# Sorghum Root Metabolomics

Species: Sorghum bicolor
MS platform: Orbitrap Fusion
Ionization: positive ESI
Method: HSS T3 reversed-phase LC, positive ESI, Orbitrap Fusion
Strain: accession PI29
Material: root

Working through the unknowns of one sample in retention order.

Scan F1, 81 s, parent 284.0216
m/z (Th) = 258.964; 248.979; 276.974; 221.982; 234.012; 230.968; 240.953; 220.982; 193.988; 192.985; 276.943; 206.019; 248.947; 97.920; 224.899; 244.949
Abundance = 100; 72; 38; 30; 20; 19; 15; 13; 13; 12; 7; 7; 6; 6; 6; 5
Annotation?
Reads as inorganic or metal-containing ion.

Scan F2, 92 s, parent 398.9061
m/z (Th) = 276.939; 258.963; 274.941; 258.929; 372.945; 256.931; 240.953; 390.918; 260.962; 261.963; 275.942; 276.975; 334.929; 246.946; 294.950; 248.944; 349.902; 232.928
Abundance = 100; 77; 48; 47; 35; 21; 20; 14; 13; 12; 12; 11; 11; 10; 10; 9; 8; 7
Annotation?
Reads as inorganic or metal-containing ion.

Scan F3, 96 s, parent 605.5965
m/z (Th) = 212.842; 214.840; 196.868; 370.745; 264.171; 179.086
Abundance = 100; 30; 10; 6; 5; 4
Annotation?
Reads as inorganic or metal-containing ion.

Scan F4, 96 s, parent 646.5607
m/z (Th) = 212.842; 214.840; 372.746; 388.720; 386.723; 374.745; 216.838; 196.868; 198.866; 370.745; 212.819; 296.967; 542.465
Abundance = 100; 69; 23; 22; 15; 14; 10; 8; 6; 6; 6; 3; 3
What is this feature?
Reads as inorganic or metal-containing ion.

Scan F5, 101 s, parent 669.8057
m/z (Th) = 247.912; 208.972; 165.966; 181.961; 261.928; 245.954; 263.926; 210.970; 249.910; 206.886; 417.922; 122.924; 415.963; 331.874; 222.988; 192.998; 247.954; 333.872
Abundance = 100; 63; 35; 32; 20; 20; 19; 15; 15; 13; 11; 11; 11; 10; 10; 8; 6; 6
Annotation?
Reads as inorganic or metal-containing ion.

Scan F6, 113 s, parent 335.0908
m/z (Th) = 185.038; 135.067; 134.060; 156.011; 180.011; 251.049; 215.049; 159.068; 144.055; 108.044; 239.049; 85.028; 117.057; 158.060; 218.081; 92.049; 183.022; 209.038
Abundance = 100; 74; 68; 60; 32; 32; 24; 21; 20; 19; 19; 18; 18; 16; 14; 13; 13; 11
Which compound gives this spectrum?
Best ion formula, uncertain: C12H19N2O7S+.
Fragment ions: 239.049 = C10H11N2O3S+ loss of C2H8O4; 215.049 = C8H11N2O3S+; 209.038 = C9H9N2O2S+; 185.038 = C7H9N2O2S+; 183.022 = C7H7N2O2S+; 180.011 = C8H6NO2S+; 159.068 = C10H9NO+•; 158.060 = C10H8NO+; 156.011 = C6H6NO2S+; 135.067 = C8H9NO+•; 134.060 = C8H8NO+; 117.057 = C8H7N+•; 108.044 = C6H6NO+; 92.049 = C6H6N+; 85.028 = C4H5O2+
Possible structures for C12H18N2O7S [M+H]+ (probability): NS(=O)(=O)c1ccc(NC2OC(CO)C(O)C(O)C2O)cc1: 39%; none of these: 61%

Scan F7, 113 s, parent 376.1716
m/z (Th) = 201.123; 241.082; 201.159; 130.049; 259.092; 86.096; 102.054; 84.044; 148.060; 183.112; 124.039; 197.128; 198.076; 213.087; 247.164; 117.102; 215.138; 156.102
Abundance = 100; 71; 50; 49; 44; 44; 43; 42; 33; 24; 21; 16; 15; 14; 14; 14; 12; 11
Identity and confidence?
C15H26N3O8+; most likely C15H25N3O8 as [M+H]+. No structure assigned.
Fragment ions: 259.092 = C10H15N2O6+; 247.164 = C11H23N2O4+; 241.082 = C10H13N2O5+; 215.138 = C10H19N2O3+; 213.087 = C9H13N2O4+; 201.159 = C10H21N2O2+; 201.123 = C9H17N2O3+; 198.076 = C9H12NO4+; 197.128 = C10H17N2O2+; 183.112 = C9H15N2O2+; 156.102 = C8H14NO2+; 148.060 = C5H10NO4+; 130.049 = C5H8NO3+; 124.039 = C6H6NO2+; 117.102 = C5H13N2O+; 102.054 = C4H8NO2+; 86.096 = C5H12N+; 84.044 = C4H6NO+
Possible structures for C15H25N3O8 [M+H]+ (probability): Val-Glu-Glu, CC(C)C(N)C(=O)NC(CCC(=O)O)C(=O)NC(CCC(=O)O)C(=O)O: 14%; Leu-Asp-Glu, CC(C)CC(N)C(=O)NC(CC(=O)O)C(=O)NC(CCC(=O)O)C(=O)O: 12%; Asp-Leu-Glu, CC(C)CC(NC(=O)C(N)CC(=O)O)C(=O)NC(CCC(=O)O)C(=O)O: 7%; Glu-Leu-Asp, CC(C)CC(NC(=O)C(N)CCC(=O)O)C(=O)NC(CC(=O)O)C(=O)O: 7%; Asp-Ile-Glu, CCC(C)C(NC(=O)C(N)CC(=O)O)C(=O)NC(CCC(=O)O)C(=O)O: 6%; none of these: 54%

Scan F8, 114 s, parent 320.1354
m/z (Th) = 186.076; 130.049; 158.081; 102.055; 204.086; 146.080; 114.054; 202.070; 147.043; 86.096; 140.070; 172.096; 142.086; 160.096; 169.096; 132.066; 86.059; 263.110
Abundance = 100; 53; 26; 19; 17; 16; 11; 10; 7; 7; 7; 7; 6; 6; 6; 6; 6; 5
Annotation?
Formula candidates: C14H18N5O4+ (73% of fragment height). Top candidate: [M+H]+ of C14H17N5O4. Assuming C14H18N5O4+: assigned ions: 186.076 C8H12NO4+, 172.096 C8H14NO3+, 169.096 C8H13N2O2+, 160.096 C7H14NO3+, 158.081 C7H12NO3+, 147.043 C9H7O2+, 146.080 C6H12NO3+, 142.086 C7H12NO2+, 140.070 C7H10NO2+, 132.066 C5H10NO3+, 130.049 C5H8NO3+, 114.054 C5H8NO2+, 102.055 C4H8NO2+, 86.096 C5H12N+, 86.059 C4H8NO+.

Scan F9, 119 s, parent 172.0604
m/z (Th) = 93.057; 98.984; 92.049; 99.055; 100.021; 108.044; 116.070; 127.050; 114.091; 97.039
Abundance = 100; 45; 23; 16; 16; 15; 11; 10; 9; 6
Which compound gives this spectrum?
C7H10NO4+; most likely C7H9NO4 as [M+H]+. No structure assigned.
Fragment ions: 116.070 = C5H10NO2+ loss of C2O2; 108.044 = C6H6NO+ loss of CH2O2 + H2O; 93.057 = C6H7N+•; 92.049 = C6H6N+ loss of CH4O4

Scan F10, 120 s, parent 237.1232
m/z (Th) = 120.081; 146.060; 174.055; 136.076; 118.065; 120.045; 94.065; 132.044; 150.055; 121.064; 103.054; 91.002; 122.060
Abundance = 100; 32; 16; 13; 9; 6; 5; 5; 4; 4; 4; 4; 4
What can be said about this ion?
C12H17N2O3+; most likely C12H16N2O3 as [M+H]+. No structure assigned. Likely class: Carboxylic acids and derivatives.
Fragment ions: 150.055 = C8H8NO2+ loss of C4H9NO; 146.060 = C9H8NO+ loss of C3H9NO2; 136.076 = C8H10NO+; 132.044 = C8H6NO+; 120.081 = C8H10N+; 120.045 = C7H6NO+; 118.065 = C8H8N+; 94.065 = C6H8N+
Possible structures for C12H16N2O3 [M+H]+ (probability): 2-(ethylcarbamoylamino)-3-phenylpropanoic acid, CCNC(=O)NC(Cc1ccccc1)C(=O)O: 14%; Ala-phe, CC(N)C(=O)NC(Cc1ccccc1)C(=O)O: 11%; beta-Ala-Phe, NCCC(=O)NC(Cc1ccccc1)C(=O)O: 5%; none of these: 70%

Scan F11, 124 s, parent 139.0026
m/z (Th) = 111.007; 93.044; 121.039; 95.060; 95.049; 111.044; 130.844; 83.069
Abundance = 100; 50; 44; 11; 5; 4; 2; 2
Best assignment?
Composition C6H3O4+; not identified further. Some main peaks are unassigned, so the spectrum may be mixed.

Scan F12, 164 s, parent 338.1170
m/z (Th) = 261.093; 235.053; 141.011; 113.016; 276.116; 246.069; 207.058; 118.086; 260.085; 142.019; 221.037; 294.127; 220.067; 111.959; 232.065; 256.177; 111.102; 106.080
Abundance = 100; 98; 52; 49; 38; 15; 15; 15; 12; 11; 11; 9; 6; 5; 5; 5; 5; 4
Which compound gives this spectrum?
Formula candidates: C15H20N3O4S+ (71% of fragment height). Top candidate: [M+H]+ of C15H19N3O4S. Assuming C15H20N3O4S+: main product ions: 294.127 C14H20N3O2S+, 276.116 C14H18N3OS+, 260.085 C13H14N3OS+, 246.069 C12H12N3OS+, 235.053 C11H11N2O2S+, 221.037 C10H9N2O2S+, 207.058 C10H11N2OS+, 141.011 C5H5N2OS+, 118.086 C5H12NO2+, 113.016 C4H5N2S+.

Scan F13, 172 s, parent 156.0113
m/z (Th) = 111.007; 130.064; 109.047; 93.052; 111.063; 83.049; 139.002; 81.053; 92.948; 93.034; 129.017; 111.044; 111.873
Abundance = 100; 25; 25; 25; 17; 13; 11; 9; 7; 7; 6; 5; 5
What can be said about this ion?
Composition C6H6NO2S+; not identified further. This scan alone may not settle the call. Some main peaks are unassigned, so the spectrum may be mixed.

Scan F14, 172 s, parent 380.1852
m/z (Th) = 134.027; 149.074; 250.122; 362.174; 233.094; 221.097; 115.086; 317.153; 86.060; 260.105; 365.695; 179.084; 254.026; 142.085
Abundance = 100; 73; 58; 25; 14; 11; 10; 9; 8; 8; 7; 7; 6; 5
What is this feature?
Neutral losses: H2O to 362.174. Small ions: 142.085 C7H12NO2+, 115.086 C5H11N2O+, 86.060 C4H8NO+. Formula candidates: C15H30N3O6S+ (72% of fragment height).

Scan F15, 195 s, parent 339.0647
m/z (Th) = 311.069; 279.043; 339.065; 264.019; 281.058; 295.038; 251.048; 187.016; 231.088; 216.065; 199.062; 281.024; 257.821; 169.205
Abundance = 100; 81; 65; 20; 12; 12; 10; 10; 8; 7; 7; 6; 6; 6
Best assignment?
Neutral losses: CO to 311.069, C2H4O2 to 279.043.

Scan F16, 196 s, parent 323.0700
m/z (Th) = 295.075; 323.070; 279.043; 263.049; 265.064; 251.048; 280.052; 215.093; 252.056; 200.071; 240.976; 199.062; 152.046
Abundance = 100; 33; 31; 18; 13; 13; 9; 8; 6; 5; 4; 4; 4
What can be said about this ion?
Neutral losses: CO to 295.075, C2H4O2 to 263.049. Formula candidates: C13H13FN4O3P+ (95% of fragment height).

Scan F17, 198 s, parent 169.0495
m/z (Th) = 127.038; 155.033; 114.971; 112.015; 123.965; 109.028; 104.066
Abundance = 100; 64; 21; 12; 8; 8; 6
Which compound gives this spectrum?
C8H9O4+; most likely C8H8O4 as [M+H]+. No structure assigned.
Fragment ions: 155.033 = C7H7O4+ loss of CH2; 127.038 = C6H7O3+ loss of C2H2O; 112.015 = C5H4O3+•; 109.028 = C6H5O2+ loss of C2H4O2
Possible structures for C8H8O4 [M+H]+ (probability): 2,6-Dimethoxyquinone, COC1=CC(=O)C=C(OC)C1=O: 14%; 2,5-Dimethoxy-1,4-benzoquinone, COC1=CC(=O)C(OC)=CC1=O: 4%; none of these: 82%

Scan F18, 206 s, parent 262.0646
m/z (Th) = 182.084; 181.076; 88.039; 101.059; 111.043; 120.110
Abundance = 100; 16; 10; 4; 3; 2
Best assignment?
C12H12N3O2S+; most likely C12H11N3O2S as [M+H]+. No structure assigned. This scan alone may not settle the call.
Fragment ions: 182.084 = C12H10N2+•; 181.076 = C12H9N2+ loss of H3NO2S; 88.039 = C3H6NO2+

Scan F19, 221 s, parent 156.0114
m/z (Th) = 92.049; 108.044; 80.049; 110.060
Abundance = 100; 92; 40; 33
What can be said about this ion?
[M+H-H2O]+ of C6H7NO3S, probably Sulfanilic acid, Nc1ccc(S(=O)(=O)O)cc1.
Fragment ions: 108.044 = C6H6NO+ loss of OS; 92.049 = C6H6N+ (piece *c1ccc(N)cc1); 80.049 = C5H6N+ loss of CO2S
Possible structures for C6H7NO3S [M+H-H2O]+ (probability): Sulfanilic acid, Nc1ccc(S(=O)(=O)O)cc1: 85%; none of these: 15%

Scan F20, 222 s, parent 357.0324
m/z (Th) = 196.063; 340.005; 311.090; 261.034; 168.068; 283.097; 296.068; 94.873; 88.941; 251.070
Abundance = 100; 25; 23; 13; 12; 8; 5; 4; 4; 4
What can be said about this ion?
Neutral losses: NH3 to 340.005. Formula candidates: C15H16Cl2N2O2P+ (63% of fragment height); C14H15BrN4NaO+ (58% of fragment height).

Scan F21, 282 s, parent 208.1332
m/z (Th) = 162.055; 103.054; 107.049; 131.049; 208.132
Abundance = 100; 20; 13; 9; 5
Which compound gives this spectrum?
Composition C12H18NO2+; not identified further. Some main peaks are unassigned, so the spectrum may be mixed.

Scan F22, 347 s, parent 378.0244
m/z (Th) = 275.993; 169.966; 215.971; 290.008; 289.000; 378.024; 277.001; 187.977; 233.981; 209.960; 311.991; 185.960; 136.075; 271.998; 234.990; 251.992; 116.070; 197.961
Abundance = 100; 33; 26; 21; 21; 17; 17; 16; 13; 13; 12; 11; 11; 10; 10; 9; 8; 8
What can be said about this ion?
Neutral losses: C6H10O5 to 215.971. Small ions: 136.075 C8H10NO+, 116.070 C5H10NO2+.

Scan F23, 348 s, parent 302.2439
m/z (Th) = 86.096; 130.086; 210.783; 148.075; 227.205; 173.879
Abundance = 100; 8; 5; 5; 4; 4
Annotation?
Formula candidates: C15H32N3O3+ (70% of fragment height). Top candidate: [M+H]+ of C15H31N3O3. Assuming C15H32N3O3+: fragments: 148.075 C9H10NO+, 130.086 C6H12NO2+, 86.096 C5H12N+.

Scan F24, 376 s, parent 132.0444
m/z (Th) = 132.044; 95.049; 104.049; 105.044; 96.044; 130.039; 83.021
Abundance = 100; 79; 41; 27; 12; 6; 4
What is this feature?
C8H6NO+; most likely C8H5NO as [M+H]+. No structure assigned.

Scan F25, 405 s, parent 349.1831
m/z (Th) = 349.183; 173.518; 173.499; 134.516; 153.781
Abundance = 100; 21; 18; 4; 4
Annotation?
Best ion formula, uncertain: C14H30NaO8+. This ion alone may not settle the call.
